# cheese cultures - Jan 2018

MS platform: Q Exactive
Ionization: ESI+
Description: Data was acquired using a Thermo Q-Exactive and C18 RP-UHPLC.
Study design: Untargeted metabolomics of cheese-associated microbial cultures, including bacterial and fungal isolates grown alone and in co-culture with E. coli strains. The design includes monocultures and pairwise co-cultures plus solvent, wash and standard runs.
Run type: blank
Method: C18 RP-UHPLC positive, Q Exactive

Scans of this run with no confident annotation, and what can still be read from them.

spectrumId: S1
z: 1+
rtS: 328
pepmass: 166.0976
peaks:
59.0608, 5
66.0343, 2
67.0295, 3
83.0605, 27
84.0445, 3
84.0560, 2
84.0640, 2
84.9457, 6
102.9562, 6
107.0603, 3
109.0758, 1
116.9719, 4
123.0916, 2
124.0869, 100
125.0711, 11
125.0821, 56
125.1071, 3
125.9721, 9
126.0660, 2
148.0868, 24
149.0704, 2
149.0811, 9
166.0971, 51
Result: C8H12N3O+; most likely C8H11N3O as [M+H]+. No structure assigned.
Ranked candidates for C8H11N3O [M+H]+: N-(2,5-dimethylpyrimidin-4-yl)acetamide, CC(=O)Nc1nc(C)ncc1C (in silico): 9% | CC(=O)Nc1cnc(C)nc1C (in silico): 4% | CC(=O)Nc1nc(C)cnc1C (in silico): 4% | something else: 83%
Peaks: 166.0971 C8H12N3O+ precursor | 148.0868 C8H10N3+ | 125.0711 C6H9N2O+ | 124.0869 C6H10N3+ | 83.0605 C4H7N2+ | 59.0608 C2H7N2+

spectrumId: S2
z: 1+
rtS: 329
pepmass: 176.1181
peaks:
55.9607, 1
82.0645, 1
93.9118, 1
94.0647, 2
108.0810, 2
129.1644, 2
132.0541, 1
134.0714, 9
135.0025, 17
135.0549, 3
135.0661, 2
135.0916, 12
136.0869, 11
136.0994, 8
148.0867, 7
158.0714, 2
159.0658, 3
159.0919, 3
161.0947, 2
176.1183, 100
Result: The ion is C10H14N3+.
Peaks: 176.1183 C10H14N3+ precursor | 159.0919 C10H11N2+ | 148.0867 C8H10N3+ | 136.0994 C8H12N2+• | 136.0869 C7H10N3+ | 135.0916 C8H11N2+ | 134.0714 C7H8N3+ | 108.0810 C7H10N+ | 94.0647 C6H8N+ | 82.0645 C5H8N+

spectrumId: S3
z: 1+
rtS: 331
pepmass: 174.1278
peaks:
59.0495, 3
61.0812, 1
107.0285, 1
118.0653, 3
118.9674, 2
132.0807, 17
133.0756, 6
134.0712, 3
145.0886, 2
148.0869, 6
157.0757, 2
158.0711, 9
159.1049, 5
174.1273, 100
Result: C12H16N+; most likely C12H15N as [M+H]+. No structure assigned.

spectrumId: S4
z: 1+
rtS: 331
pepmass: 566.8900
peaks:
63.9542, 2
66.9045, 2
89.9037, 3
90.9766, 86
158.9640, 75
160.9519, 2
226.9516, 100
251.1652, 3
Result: Likely inorganic or metal-containing ion.

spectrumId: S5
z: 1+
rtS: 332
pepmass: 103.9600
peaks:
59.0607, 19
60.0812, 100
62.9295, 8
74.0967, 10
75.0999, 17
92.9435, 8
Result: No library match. No formula scored well.

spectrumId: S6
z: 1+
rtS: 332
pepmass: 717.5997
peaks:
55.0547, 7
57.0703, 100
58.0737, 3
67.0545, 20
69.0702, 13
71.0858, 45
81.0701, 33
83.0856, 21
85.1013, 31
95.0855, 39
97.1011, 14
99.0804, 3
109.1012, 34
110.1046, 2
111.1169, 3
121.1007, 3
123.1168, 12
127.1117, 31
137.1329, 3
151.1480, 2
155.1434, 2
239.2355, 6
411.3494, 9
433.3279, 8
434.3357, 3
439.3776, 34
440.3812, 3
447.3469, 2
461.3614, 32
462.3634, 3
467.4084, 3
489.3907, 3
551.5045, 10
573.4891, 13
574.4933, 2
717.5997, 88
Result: C43H82NaO6+; most likely C43H82O6 as [M+Na]+. No structure assigned.
Peaks: 717.5997 C43H82NaO6+ precursor | 551.5045 C35H67O4+ | 461.3614 C27H50NaO4+ | 433.3279 C25H46NaO4+ | 127.1117 C8H15O+ | 123.1168 C9H15+ | 109.1012 C8H13+ | 97.1011 C7H13+ | 95.0855 C7H11+ | 85.1013 C6H13+ | 83.0856 C6H11+ | 81.0701 C6H9+ | 71.0858 C5H11+ | 69.0702 C5H9+ | 67.0545 C5H7+ | 57.0703 C4H9+ | 55.0547 C4H7+

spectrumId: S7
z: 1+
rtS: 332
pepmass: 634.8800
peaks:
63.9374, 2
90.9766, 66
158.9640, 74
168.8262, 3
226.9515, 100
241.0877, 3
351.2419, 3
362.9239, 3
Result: Likely inorganic or metal-containing ion.

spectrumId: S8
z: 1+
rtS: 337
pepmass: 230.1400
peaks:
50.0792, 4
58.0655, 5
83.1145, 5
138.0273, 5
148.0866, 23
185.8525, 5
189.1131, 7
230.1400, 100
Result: Ion formula probably C12H16N5+.
Peaks: 230.1400 C12H16N5+ precursor | 189.1131 C10H13N4+ | 148.0866 C8H10N3+ | 58.0655 C3H8N+

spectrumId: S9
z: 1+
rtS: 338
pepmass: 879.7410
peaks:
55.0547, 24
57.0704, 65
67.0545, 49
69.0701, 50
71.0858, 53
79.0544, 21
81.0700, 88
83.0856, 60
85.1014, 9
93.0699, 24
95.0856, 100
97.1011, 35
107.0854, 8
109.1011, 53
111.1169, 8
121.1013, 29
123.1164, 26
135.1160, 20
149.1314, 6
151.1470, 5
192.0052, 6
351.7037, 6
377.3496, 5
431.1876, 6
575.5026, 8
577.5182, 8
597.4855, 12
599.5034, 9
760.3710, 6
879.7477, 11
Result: C55H100NaO6+; most likely C55H100O6 as [M+Na]+. No structure assigned.
Peaks: 879.7477 C55H100NaO6+ precursor | 135.1160 C10H15+ | 123.1164 C9H15+ | 121.1013 C9H13+ | 111.1169 C8H15+ | 109.1011 C8H13+ | 107.0854 C8H11+ | 97.1011 C7H13+ | 95.0856 C7H11+ | 93.0699 C7H9+ | 85.1014 C6H13+ | 83.0856 C6H11+ | 81.0700 C6H9+ | 79.0544 C6H7+ | 71.0858 C5H11+ | 69.0701 C5H9+ | 67.0545 C5H7+ | 57.0704 C4H9+ | 55.0547 C4H7+

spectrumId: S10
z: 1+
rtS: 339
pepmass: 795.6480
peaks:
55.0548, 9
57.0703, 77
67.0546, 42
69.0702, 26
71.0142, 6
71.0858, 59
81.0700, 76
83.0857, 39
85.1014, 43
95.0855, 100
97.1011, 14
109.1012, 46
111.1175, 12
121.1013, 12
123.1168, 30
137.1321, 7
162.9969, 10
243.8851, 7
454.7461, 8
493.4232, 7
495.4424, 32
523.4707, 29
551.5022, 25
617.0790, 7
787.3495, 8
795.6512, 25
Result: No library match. No formula scored well. Fragments with one fitting formula: 137.1321 C10H17+, 123.1168 C9H15+, 121.1013 C9H13+, 111.1175 C8H15+, 109.1012 C8H13+, 97.1011 C7H13+, 95.0855 C7H11+, 85.1014 C6H13+, 83.0857 C6H11+, 81.0700 C6H9+, 71.0858 C5H11+, 69.0702 C5H9+, 67.0546 C5H7+, 57.0703 C4H9+, 55.0548 C4H7+.

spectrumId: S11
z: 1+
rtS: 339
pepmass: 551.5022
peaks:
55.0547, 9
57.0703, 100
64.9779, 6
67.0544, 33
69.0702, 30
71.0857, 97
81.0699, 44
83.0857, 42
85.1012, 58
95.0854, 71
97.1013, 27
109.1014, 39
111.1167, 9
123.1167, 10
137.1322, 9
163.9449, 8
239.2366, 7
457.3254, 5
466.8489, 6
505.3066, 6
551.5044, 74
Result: Ion formula probably C35H67O4+.
Peaks: 551.5044 C35H67O4+ precursor | 239.2366 C16H31O+ | 137.1322 C10H17+ | 123.1167 C9H15+ | 111.1167 C8H15+ | 109.1014 C8H13+ | 97.1013 C7H13+ | 95.0854 C7H11+ | 85.1012 C6H13+ | 83.0857 C6H11+ | 81.0699 C6H9+ | 71.0857 C5H11+ | 69.0702 C5H9+ | 67.0544 C5H7+ | 57.0703 C4H9+ | 55.0547 C4H7+

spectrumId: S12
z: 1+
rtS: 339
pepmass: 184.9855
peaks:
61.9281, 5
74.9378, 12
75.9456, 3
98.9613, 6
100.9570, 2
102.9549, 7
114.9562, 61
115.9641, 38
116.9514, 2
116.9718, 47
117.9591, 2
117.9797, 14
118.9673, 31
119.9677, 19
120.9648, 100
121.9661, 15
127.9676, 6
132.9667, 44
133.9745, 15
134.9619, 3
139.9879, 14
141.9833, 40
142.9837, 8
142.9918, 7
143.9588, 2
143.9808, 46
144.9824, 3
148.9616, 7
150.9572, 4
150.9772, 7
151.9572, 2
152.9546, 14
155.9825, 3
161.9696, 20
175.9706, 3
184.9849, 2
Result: Likely inorganic or metal-containing ion.

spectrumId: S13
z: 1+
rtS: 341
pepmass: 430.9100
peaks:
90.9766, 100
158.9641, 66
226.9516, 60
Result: Likely inorganic or metal-containing ion.

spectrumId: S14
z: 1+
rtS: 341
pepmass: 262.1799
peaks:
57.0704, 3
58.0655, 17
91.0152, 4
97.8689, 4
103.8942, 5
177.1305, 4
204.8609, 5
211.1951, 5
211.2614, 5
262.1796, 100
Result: Ion formula probably C16H24NO2+.

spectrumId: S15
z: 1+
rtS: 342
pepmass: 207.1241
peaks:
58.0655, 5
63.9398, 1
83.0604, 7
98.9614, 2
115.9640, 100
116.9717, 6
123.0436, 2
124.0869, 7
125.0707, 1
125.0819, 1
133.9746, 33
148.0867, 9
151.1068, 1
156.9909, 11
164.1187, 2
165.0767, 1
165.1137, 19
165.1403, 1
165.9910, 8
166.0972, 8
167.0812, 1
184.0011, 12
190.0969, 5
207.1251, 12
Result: The ion is C10H15N4O+. Another ion of the same compound would help confirm this. Some main peaks are unassigned, so the spectrum may be mixed.

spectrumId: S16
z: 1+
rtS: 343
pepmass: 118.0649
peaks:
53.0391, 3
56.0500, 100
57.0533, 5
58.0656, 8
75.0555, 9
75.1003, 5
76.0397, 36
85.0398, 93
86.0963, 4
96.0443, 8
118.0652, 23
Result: Ion formula probably C8H8N+.
